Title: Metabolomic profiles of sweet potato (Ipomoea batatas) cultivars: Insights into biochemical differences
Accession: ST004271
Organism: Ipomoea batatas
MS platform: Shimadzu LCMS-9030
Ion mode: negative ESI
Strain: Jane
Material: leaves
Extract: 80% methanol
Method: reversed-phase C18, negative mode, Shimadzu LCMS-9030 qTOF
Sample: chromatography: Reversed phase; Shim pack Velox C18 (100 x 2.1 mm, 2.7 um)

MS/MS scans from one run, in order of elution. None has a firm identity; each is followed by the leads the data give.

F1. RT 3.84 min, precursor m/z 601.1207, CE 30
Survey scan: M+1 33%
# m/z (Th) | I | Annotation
233.067 | 100 | C9H13O7-
173.045 | 42 | C7H9O5-
353.088 | 33 | C16H17O9-
395.098 | 23 | C18H19O10-
191.055 | 20 | C7H11O6-
179.034 | 19 | C9H7O4-
515.120 | 13 | C25H23O12- loss of C3H2O3
516.123 | 6 | 
335.079 | 5 | 
135.045 | 4 | 
155.034 | 3 | 
161.025 | 2 | 
233.155 | 2 | 
Interpretation: Tentatively O=C(O)CC(=O)OC1C(O)CC(OC(=O)C=Cc2ccc(O)c(O)c2)(C(=O)O)CC1OC(=O)C=Cc1ccc(O)c(O)c1 or a related isomer (C28H26O15, [M-H]-). Estimated probability 0.53.
Chance of each structure for C28H26O15 [M-H]-: O=C(O)CC(=O)OC1C(OC(=O)C=Cc2ccc(O)c(O)c2)CC(O)(C(=O)O)CC1OC(=O)C=Cc1ccc(O)c(O)c1 (19%); O=C(O)CC(=O)OC1CC(O)(C(=O)O)CC(OC(=O)C=Cc2ccc(O)c(O)c2)C1OC(=O)C=Cc1ccc(O)c(O)c1 (10%); O=C(O)CC(=O)OC1CC(OC(=O)C=Cc2ccc(O)c(O)c2)(C(=O)O)CC(OC(=O)C=Cc2ccc(O)c(O)c2)C1O (10%); O=C(O)CC(=O)OC1C(O)CC(OC(=O)C=Cc2ccc(O)c(O)c2)(C(=O)O)CC1OC(=O)C=Cc1ccc(O)c(O)c1 (7%); COC(=O)C(=O)OC1(C(=O)O)CC(OC(=O)C=Cc2ccc(O)c(O)c2)C(O)C(OC(=O)C=Cc2ccc(O)c(O)c2)C1 (6%); other (48%)

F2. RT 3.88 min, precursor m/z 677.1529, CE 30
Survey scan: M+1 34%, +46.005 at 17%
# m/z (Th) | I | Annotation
515.118 | 100 | C25H23O12-
341.068 | 54 | C18H13O7-
353.088 | 28 | C16H17O9-
173.045 | 25 | C7H9O5-
281.047 | 23 | 
516.125 | 13 | C25H24O12-•
557.135 | 11 | 
601.127 | 9 | 
191.056 | 8 | C7H11O6-
335.079 | 8 | 
179.036 | 7 | 
339.658 | 4 | 
Interpretation: Likely 3,4,5-tricaffeoylquinic acid, O=C(C=Cc1ccc(O)c(O)c1)OC1CC(O)(C(=O)O)CC(OC(=O)C=Cc2ccc(O)c(O)c2)C1OC(=O)C=Cc1ccc(O)c(O)c1 or a close isomer (C34H30O15, [M-H]-). Likely class: Organooxygen compounds. Estimated probability 0.85.
Chance of each structure for C34H30O15 [M-H]-: 3,4,5-tricaffeoylquinic acid, O=C(C=Cc1ccc(O)c(O)c1)OC1CC(O)(C(=O)O)CC(OC(=O)C=Cc2ccc(O)c(O)c2)C1OC(=O)C=Cc1ccc(O)c(O)c1 (48%); 1,3,5-Tricaffeoylquinic acid, O=C(C=Cc1ccc(O)c(O)c1)OC1CC(OC(=O)C=Cc2ccc(O)c(O)c2)(C(=O)O)CC(OC(=O)C=Cc2ccc(O)c(O)c2)C1O (9%); O=C(C=Cc1ccc(O)c(O)c1)OC1CCC(O)(C(=O)O)C(OC(=O)C=Cc2ccc(O)c(O)c2)C1OC(=O)C=Cc1ccc(O)c(O)c1 (7%); O=C(C=Cc1ccc(O)c(O)c1)Oc1ccc(C=CC(=O)OC2CC(O)(C(=O)O)CC(O)C2OC(=O)C=Cc2ccc(O)c(O)c2)cc1O (in silico) (4%); other (32%)

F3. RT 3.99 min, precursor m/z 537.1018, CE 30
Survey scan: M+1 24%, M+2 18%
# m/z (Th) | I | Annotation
375.070 | 100 | 
179.034 | 22 | C9H7O4- caffeate
201.017 | 19 | C9H6NaO4-
173.046 | 15 | C7H9O5-
161.026 | 8 | 
335.079 | 7 | 
357.057 | 5 | C16H14NaO8-
Interpretation: Likely 3,4-di-O-caffeoylquinic acid, O=C(C=Cc1ccc(O)c(O)c1)OC1CC(O)(C(=O)O)CC(O)C1OC(=O)C=Cc1ccc(O)c(O)c1 (C25H24O12, [M+Na-2H]-). Likely class: Organooxygen compounds. This ion alone may not settle the call. Estimated probability 0.74.

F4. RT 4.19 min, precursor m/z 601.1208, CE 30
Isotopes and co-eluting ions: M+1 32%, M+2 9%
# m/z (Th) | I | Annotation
233.067 | 100 | C9H13O7-
173.045 | 34 | C7H9O5-
395.098 | 32 | C18H19O10-
353.089 | 20 | 
179.034 | 19 | C9H7O4-
191.056 | 15 | C7H11O6-
521.171 | 5 | 
265.104 | 3 | 
Interpretation: Tentatively O=C(O)CC(=O)OC1C(O)CC(OC(=O)C=Cc2ccc(O)c(O)c2)(C(=O)O)CC1OC(=O)C=Cc1ccc(O)c(O)c1 or a related isomer (C28H26O15, [M-H]-). Likely class: Carboxylic acids and derivatives. Estimated probability 0.53.
Chance of each structure for C28H26O15 [M-H]-: O=C(O)CC(=O)OC1C(OC(=O)C=Cc2ccc(O)c(O)c2)CC(O)(C(=O)O)CC1OC(=O)C=Cc1ccc(O)c(O)c1 (19%); O=C(O)CC(=O)OC1CC(O)(C(=O)O)CC(OC(=O)C=Cc2ccc(O)c(O)c2)C1OC(=O)C=Cc1ccc(O)c(O)c1 (10%); O=C(O)CC(=O)OC1CC(OC(=O)C=Cc2ccc(O)c(O)c2)(C(=O)O)CC(OC(=O)C=Cc2ccc(O)c(O)c2)C1O (10%); O=C(O)CC(=O)OC1C(O)CC(OC(=O)C=Cc2ccc(O)c(O)c2)(C(=O)O)CC1OC(=O)C=Cc1ccc(O)c(O)c1 (7%); COC(=O)C(=O)OC1(C(=O)O)CC(OC(=O)C=Cc2ccc(O)c(O)c2)C(O)C(OC(=O)C=Cc2ccc(O)c(O)c2)C1 (6%); other (48%)

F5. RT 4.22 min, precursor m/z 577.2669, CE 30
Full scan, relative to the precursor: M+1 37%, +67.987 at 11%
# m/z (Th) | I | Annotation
161.024 | 100 | C9H5O3-
577.266 | 94 | precursor
179.034 | 11 | C9H7O4-
133.029 | 8 | C8H5O2-
531.283 | 6 | 
135.044 | 5 | C8H7O2-
173.044 | 4 | C7H9O5-
Interpretation: Likely formula C30H42O11 ([M-H]-, ion C30H41O11-). A better scan would help confirm this. Estimated probability 0.90.

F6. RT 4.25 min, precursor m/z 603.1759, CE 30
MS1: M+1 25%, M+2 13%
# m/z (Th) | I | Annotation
173.045 | 100 | C7H9O5-
361.187 | 91 | C17H29O8-
603.177 | 36 | precursor
161.025 | 33 | C9H5O3-
441.143 | 29 | C17H29O11S-
441.176 | 27 | C21H29O10-
423.133 | 20 | C17H27O10S-
223.134 | 15 | C13H19O3-
187.134 | 11 | C10H19O3-
267.122 | 11 | C18H19S-
179.034 | 10 | C9H7O4-
191.057 | 10 | 
285.037 | 6 | 
193.083 | 5 | 
523.220 | 5 | C26H35O11- loss of SO3
Interpretation: Likely formula C26H36O14S ([M-H]-, ion C26H35O14S-). Estimated probability 0.82.

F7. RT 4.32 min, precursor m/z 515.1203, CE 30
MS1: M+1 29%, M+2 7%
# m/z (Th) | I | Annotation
191.056 | 100 | C7H11O6- quinate
179.035 | 95 | C9H7O4- caffeate
173.045 | 49 | C7H9O5-
353.088 | 25 | C16H17O9-
135.045 | 19 | C8H7O2- (piece *C=Cc1ccc(O)c(O)c1)
161.024 | 8 | C9H5O3- (piece *C(=O)C=Cc1ccc(O)c(O)c1)
155.035 | 3 | 
335.076 | 3 | 
179.112 | 3 | 
179.123 | 2 | 
191.142 | 2 | 
Interpretation: Likely 3,4-di-O-caffeoylquinic acid, O=C(C=Cc1ccc(O)c(O)c1)OC1CC(O)(C(=O)O)CC(O)C1OC(=O)C=Cc1ccc(O)c(O)c1 (C25H24O12, [M-H]-). Likely class: Organooxygen compounds. Estimated probability 0.70.
Chance of each structure for C25H24O12 [M-H]-: 3,4-di-O-caffeoylquinic acid, O=C(C=Cc1ccc(O)c(O)c1)OC1CC(O)(C(=O)O)CC(O)C1OC(=O)C=Cc1ccc(O)c(O)c1 (70%); Isochlorogenic acid A, O=C(C=Cc1ccc(O)c(O)c1)OC1CC(O)(C(=O)O)CC(OC(=O)C=Cc2ccc(O)c(O)c2)C1O (5%); other (25%)

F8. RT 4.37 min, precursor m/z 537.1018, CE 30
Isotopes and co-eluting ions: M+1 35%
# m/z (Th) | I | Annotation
375.069 | 100 | C16H16NaO9-
161.024 | 20 | C9H5O3- (piece *C(=O)C=Cc1ccc(O)c(O)c1)
201.016 | 18 | C9H6NaO4-
162.027 | 13 | 
179.036 | 9 | C9H7O4- caffeate
173.048 | 7 | 
335.077 | 6 | C16H15O8-
357.059 | 5 | 
134.034 | 2 | 
Interpretation: Likely 3,4-di-O-caffeoylquinic acid, O=C(C=Cc1ccc(O)c(O)c1)OC1CC(O)(C(=O)O)CC(O)C1OC(=O)C=Cc1ccc(O)c(O)c1 (C25H24O12, [M+Na-2H]-). Likely class: Organooxygen compounds. This ion alone may not settle the call. Estimated probability 0.74.

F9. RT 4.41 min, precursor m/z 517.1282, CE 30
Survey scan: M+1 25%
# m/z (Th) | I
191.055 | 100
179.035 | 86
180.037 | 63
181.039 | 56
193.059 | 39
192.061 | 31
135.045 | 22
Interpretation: Tentatively Isochlorogenic acid A, O=C(C=Cc1ccc(O)c(O)c1)OC1CC(O)(C(=O)O)CC(OC(=O)C=Cc2ccc(O)c(O)c2)C1O or a related isomer (C25H24O12, [M-H]-). What was isolated is the M+2 isotope of that ion. Estimated probability 0.50.

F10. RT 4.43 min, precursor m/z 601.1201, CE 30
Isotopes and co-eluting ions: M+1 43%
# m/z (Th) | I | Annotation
233.067 | 100 | C9H13O7-
173.046 | 41 | C7H9O5-
161.026 | 30 | 
353.087 | 23 | C16H17O9-
395.095 | 22 | 
179.035 | 18 | C9H7O4-
135.046 | 8 | 
191.055 | 7 | C7H11O6-
Interpretation: Tentatively O=C(O)CC(=O)OC1C(O)CC(OC(=O)C=Cc2ccc(O)c(O)c2)(C(=O)O)CC1OC(=O)C=Cc1ccc(O)c(O)c1 or a related isomer (C28H26O15, [M-H]-). Likely class: Carboxylic acids and derivatives. Estimated probability 0.53.
Chance of each structure for C28H26O15 [M-H]-: O=C(O)CC(=O)OC1C(OC(=O)C=Cc2ccc(O)c(O)c2)CC(O)(C(=O)O)CC1OC(=O)C=Cc1ccc(O)c(O)c1 (19%); O=C(O)CC(=O)OC1CC(O)(C(=O)O)CC(OC(=O)C=Cc2ccc(O)c(O)c2)C1OC(=O)C=Cc1ccc(O)c(O)c1 (10%); O=C(O)CC(=O)OC1CC(OC(=O)C=Cc2ccc(O)c(O)c2)(C(=O)O)CC(OC(=O)C=Cc2ccc(O)c(O)c2)C1O (10%); O=C(O)CC(=O)OC1C(O)CC(OC(=O)C=Cc2ccc(O)c(O)c2)(C(=O)O)CC1OC(=O)C=Cc1ccc(O)c(O)c1 (7%); COC(=O)C(=O)OC1(C(=O)O)CC(OC(=O)C=Cc2ccc(O)c(O)c2)C(O)C(OC(=O)C=Cc2ccc(O)c(O)c2)C1 (6%); other (48%)

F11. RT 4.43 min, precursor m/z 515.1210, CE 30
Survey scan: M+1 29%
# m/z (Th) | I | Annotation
191.056 | 100 | C7H11O6- quinate
179.035 | 89 | C9H7O4- caffeate
173.045 | 53 | C7H9O5-
353.088 | 29 | C16H17O9-
135.045 | 20 | C8H7O2- (piece *C=Cc1ccc(O)c(O)c1)
161.024 | 7 | C9H5O3- (piece *C(=O)C=Cc1ccc(O)c(O)c1)
155.034 | 3 | 
335.079 | 3 | 
191.138 | 3 | 
191.147 | 2 | 
137.023 | 2 | 
Interpretation: Likely 3,4-di-O-caffeoylquinic acid, O=C(C=Cc1ccc(O)c(O)c1)OC1CC(O)(C(=O)O)CC(O)C1OC(=O)C=Cc1ccc(O)c(O)c1 (C25H24O12, [M-H]-). Likely class: Organooxygen compounds. Estimated probability 0.70.
Chance of each structure for C25H24O12 [M-H]-: 3,4-di-O-caffeoylquinic acid, O=C(C=Cc1ccc(O)c(O)c1)OC1CC(O)(C(=O)O)CC(O)C1OC(=O)C=Cc1ccc(O)c(O)c1 (70%); Isochlorogenic acid A, O=C(C=Cc1ccc(O)c(O)c1)OC1CC(O)(C(=O)O)CC(OC(=O)C=Cc2ccc(O)c(O)c2)C1O (5%); other (25%)

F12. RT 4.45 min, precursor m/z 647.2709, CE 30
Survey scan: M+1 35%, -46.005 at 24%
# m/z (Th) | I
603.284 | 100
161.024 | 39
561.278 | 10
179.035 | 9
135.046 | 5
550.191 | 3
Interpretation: Ion formula probably C33H43O13-. A better scan would help confirm this.

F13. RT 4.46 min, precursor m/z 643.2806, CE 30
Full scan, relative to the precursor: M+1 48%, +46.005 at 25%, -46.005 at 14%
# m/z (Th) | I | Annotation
611.253 | 100 | 
488.184 | 79 | 
567.268 | 68 | 
520.206 | 63 | C28H30N3O7-
448.186 | 42 | C25H26N3O5-
599.253 | 18 | C33H35N4O7- loss of C2H4O
613.608 | 14 | 
402.180 | 14 | C21H26N2O6-•
599.222 | 13 | 
Interpretation: Ion formula probably C35H39N4O8-. Likely class: Tetrapyrroles and derivatives. Estimated probability 0.78.

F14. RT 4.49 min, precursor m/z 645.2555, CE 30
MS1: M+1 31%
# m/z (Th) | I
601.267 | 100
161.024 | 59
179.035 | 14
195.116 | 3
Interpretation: Ion formula probably C33H41O13-.

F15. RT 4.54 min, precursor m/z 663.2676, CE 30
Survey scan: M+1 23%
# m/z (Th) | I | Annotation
619.277 | 100 | C32H43O12- loss of CO2
161.024 | 56 | C9H5O3-
173.043 | 9 | 
Interpretation: Likely formula C33H44O14 ([M-H]-, ion C33H43O14-). Estimated probability 0.72.

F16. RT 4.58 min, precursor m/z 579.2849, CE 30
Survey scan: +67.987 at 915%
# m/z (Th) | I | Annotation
161.023 | 100 | C9H5O3-
579.285 | 44 | precursor
179.034 | 19 | 
119.910 | 7 | 
Interpretation: Ion formula probably C30H43O11-. Estimated probability 0.81.
Chance of each structure for C30H44O11 [M-H]-: CC(C)C1(O)CCC2(C)C(OC3OC(COC(=O)C=Cc4ccc(O)c(O)c4)C(O)C(O)C3O)CCC(C)(O)C2C1 (13%); other (87%)
